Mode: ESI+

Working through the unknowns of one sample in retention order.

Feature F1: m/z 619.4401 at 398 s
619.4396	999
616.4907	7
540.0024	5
Best ion formula, uncertain: C31H64NaO10+. This ion alone may not settle the call.

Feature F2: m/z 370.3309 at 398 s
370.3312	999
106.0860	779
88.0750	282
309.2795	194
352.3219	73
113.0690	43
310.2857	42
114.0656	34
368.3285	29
Ion formula C22H44NO3+; adduct and structure open. This scan alone may not settle the call. Confidence 0.98.
Peak formulas, by exact mass: 88.0750: C4H10NO+; 106.0860: C4H12NO2+; 370.3312: precursor

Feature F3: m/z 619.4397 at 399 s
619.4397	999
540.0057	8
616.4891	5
Ion formula C31H64NaO10+; adduct and structure open. This ion alone may not settle the call.

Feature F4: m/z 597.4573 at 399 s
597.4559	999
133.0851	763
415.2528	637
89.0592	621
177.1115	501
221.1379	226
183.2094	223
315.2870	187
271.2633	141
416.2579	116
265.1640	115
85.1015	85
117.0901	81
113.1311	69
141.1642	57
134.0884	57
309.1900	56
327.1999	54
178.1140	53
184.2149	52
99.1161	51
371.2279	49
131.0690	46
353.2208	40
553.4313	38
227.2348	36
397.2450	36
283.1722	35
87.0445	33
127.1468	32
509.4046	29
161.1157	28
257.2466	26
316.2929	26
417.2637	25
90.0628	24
Ion C31H65O10+, likely [M+H]+ of C31H64O10; structure open. Class: Organooxygen compounds. Confidence 0.84.
Peak formulas, by exact mass: 85.1015: C6H13+; 87.0445: C4H7O2+; 89.0592: C4H9O2+; 99.1161: C7H15+; 117.0901: C6H13O2+; 127.1468: C9H19+; 131.0690: C6H11O3+; 133.0851: C6H13O3+; 141.1642: C10H21+; 177.1115: C8H17O4+; 183.2094: C13H27+; 221.1379: C10H21O5+; 265.1640: C12H25O6+; 271.2633: C17H35O2+; 309.1900: C14H29O7+; 327.1999: C14H31O8+; 415.2528: C18H39O10+; 597.4559: precursor
Candidates for C31H64O10 [M+H]+, with the chance of each: CCCCCCCCCCCCCOCCOCCOCCOCCOCCOCCOCCOCCOCCO (0.35); CCCCCCCCCCC(C)COCCOCCOCCOCCOCCOCCOCCOCCOCCO (0.04); CC(C)CCCCCCCCCCOCCOCCOCCOCCOCCOCCOCCOCCOCCO (0.04); CCCCCCCC(CCCCC)OCCOCCOCCOCCOCCOCCOCCOCCOCCO (0.03); other (0.54)

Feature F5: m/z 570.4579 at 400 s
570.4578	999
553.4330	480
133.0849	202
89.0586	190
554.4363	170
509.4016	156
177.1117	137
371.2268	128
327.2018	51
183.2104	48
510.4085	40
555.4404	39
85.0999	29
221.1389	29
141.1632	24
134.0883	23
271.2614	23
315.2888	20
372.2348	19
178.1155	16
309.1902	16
Ion C29H64NO9+, likely [M+NH4]+ of C29H60O9; structure open. Class: Organooxygen compounds. Confidence 0.95.
Peak formulas, by exact mass: 89.0586: C4H9O2+; 133.0849: C6H13O3+; 141.1632: C10H21+; 177.1117: C8H17O4+; 183.2104: C13H27+; 271.2614: C17H35O2+; 371.2268: C16H35O9+; 509.4016: C27H57O8+; 570.4578: precursor
Candidates for C29H60O9 [M+NH4]+, with the chance of each: CCCCCCCCCCCCCOCCOCCOCCOCCOCCOCCOCCOCCO (0.33); CC(C)CCCCCCCCCCOCCOCCOCCOCCOCCOCCOCCOCCO (0.07); other (0.60)

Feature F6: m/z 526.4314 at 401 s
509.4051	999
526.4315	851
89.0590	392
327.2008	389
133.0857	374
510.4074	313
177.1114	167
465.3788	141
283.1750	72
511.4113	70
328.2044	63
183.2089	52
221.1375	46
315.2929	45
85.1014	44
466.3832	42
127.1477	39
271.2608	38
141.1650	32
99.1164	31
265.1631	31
Ion C27H60NO8+, likely [M+NH4]+ of C27H56O8; structure open.

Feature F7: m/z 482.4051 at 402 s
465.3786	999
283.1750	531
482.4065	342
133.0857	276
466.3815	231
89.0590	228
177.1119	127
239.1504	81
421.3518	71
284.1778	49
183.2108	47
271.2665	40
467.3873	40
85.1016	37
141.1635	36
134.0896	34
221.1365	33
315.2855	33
Ion C25H56NO7+, likely [M+NH4]+ of C25H52O7; structure open. Class: Organooxygen compounds. Confidence 0.90.
Peak formulas, by exact mass: 183.2108: C13H27+; 283.1750: C12H27O7+; 421.3518: C23H49O6+; 465.3786: C25H53O7+; 482.4065: precursor
Candidates for C25H52O7 [M+NH4]+, with the chance of each: CCCCCCCCCCCCCOCCOCCOCCOCCOCCOCCO (0.33); CC(C)CCCCCCCCCCOCCOCCOCCOCCOCCOCCO (0.15); other (0.52)

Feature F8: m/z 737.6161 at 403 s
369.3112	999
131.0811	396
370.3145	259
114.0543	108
Best ion formula, uncertain: C42H81N4O6+. Confidence 0.87.
Peak formulas, by exact mass: 114.0543: C5H8NO2+; 131.0811: C5H11N2O2+; 369.3112: C21H41N2O3+

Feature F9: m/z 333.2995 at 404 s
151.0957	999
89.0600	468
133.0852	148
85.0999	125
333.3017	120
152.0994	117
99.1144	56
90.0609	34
[M+H]+ of C19H40O4; a weak lead is 2-[2-(2-tridecoxyethoxy)ethoxy]ethanol, CCCCCCCCCCCCCOCCOCCOCCO or something close to it. Class: Organooxygen compounds. Confidence 0.59.
Peak formulas, by exact mass: 151.0957: C6H15O4+; 333.3017: precursor
Candidates for C19H40O4 [M+H]+, with the chance of each: 2-[2-(2-tridecoxyethoxy)ethoxy]ethanol, CCCCCCCCCCCCCOCCOCCOCCO (0.59); 2-[2-[2-(11-methyldodecoxy)ethoxy]ethoxy]ethanol, CC(C)CCCCCCCCCCOCCOCCOCCO (0.04); other (0.37)

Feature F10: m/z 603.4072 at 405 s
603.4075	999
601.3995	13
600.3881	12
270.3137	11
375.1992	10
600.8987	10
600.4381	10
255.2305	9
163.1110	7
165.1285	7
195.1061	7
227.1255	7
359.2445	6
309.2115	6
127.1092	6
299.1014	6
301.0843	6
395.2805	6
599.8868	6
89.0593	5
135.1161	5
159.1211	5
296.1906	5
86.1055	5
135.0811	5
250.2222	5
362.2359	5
Best ion formula, uncertain: C30H60NaO10+. This ion alone may not settle the call.

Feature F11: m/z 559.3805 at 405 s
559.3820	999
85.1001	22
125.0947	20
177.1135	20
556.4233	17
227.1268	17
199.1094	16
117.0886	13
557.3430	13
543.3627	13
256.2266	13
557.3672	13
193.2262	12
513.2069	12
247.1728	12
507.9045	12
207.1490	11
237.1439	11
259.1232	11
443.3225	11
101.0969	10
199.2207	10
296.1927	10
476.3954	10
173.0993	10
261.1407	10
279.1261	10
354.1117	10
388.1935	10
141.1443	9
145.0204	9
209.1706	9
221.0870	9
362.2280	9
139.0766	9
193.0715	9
Best ion formula, uncertain: C28H56NaO9+. This scan alone may not settle the call.

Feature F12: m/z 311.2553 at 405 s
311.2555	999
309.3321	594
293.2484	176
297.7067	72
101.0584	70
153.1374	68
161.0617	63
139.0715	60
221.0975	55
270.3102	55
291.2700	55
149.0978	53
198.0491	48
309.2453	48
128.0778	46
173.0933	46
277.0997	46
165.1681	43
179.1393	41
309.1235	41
Ion formula C17H36NaO3+; adduct and structure open. This ion alone may not settle the call.

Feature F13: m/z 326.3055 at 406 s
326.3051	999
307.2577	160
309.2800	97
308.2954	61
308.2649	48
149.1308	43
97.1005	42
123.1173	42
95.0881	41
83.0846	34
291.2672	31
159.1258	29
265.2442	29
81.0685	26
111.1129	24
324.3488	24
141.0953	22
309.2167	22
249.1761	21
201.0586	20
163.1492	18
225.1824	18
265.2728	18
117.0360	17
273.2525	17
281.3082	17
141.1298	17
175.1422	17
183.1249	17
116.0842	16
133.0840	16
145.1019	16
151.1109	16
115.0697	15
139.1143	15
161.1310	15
Ion formula C20H40NO2+; adduct and structure open.

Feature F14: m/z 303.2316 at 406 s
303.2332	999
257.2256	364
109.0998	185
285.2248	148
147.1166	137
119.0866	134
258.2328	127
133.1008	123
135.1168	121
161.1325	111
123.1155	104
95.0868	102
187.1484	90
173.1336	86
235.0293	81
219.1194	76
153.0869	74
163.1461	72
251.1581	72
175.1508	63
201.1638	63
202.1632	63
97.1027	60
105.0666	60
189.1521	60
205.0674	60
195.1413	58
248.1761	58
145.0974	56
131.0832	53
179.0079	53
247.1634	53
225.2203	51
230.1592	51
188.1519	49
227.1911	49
Neutral losses: CH2O2 to 257.2256. Fragments with one fitting formula: 161.1325 C12H17+, 147.1166 C11H15+, 135.1168 C10H15+, 133.1008 C10H13+.

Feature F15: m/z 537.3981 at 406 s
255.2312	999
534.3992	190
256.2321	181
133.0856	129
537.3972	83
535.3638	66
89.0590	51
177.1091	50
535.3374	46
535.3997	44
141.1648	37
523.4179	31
[M+H]+ of C28H56O9; a weak lead is CCCCCCCCCCCCCC(=O)OCCOCCOCCOCCOCCOCCOCCO or something close to it. This scan alone may not settle the call. Confidence 0.57.
Peak formulas, by exact mass: 89.0590: C4H9O2+; 133.0856: C6H13O3+; 255.2312: C16H31O2+; 537.3972: precursor
Candidates for C28H56O9 [M+H]+, with the chance of each: CCCCCCCCCCCCCC(=O)OCCOCCOCCOCCOCCOCCOCCO (0.57); other (0.43)

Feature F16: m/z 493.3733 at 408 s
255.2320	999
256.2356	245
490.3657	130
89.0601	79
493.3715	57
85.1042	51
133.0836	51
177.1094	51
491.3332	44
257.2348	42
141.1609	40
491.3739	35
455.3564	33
Best ion formula, uncertain: C26H53O8+. This scan alone may not settle the call. Confidence 0.78.
Peak formulas, by exact mass: 89.0601: C4H9O2+; 255.2320: C16H31O2+; 493.3715: precursor
Candidates for C26H52O8 [M+H]+, with the chance of each: CCCCCCCCCCCCCC(=O)OCCOCCOCCOCCOCCOCCO (0.15); other (0.85)
